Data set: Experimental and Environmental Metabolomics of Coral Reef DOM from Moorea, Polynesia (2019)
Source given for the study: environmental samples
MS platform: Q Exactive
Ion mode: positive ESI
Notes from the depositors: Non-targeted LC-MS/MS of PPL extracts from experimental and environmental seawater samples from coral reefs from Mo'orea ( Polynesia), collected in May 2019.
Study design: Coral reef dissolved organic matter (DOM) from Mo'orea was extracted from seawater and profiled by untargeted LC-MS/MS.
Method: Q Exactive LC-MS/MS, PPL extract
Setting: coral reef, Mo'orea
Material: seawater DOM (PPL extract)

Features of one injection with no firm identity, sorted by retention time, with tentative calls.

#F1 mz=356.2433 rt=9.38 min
• 93.0700  21.3 <C7H9+>
• 111.0805  23.6 <C7H11O+>
• 133.1013  17.8 <C10H13+>
• 147.1169  17.7 <C11H15+>
• 151.1119  18.1 <C10H15O+>
• 153.0911  100.0 <C9H13O2+>
• 163.1118  50.6 <C11H15O+>
• 171.1018  39.1 <C9H15O3+>
• 217.1589  17.0
• 233.1902  25.6 <C16H25O+>
• 237.1124  17.0
• 251.2007  36.3 <C16H27O2+>
• 321.2420  14.8
• 338.2838  24.3
-> C19H34NO5+; most likely C19H30O5 as [M+NH4]+. No structure assigned.

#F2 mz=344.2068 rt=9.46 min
• 81.0701  6.8 <C6H9+>
• 83.0493  5.9 <C5H7O+>
• 85.0650  5.5 <C5H9O+>
• 95.0856  7.7 <C7H11+>
• 98.9843  34.5
• 99.0441  100.0 <C5H7O2+>
• 107.0856  7.1 <C8H11+>
• 121.1012  9.2 <C9H13+>
• 174.9923  10.1
• 209.1538  6.7 <C13H21O2+>
• 277.1800  5.5
• 295.1906  6.7
• 309.2426  8.0
• 326.2837  18.3
-> Ion formula probably C17H30NO6+.

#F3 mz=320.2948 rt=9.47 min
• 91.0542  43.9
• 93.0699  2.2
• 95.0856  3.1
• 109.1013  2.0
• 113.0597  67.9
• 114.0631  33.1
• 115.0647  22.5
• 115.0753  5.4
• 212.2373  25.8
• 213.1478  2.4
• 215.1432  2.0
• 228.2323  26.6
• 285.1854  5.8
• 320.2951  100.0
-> Composition C21H38NO+; not identified further.
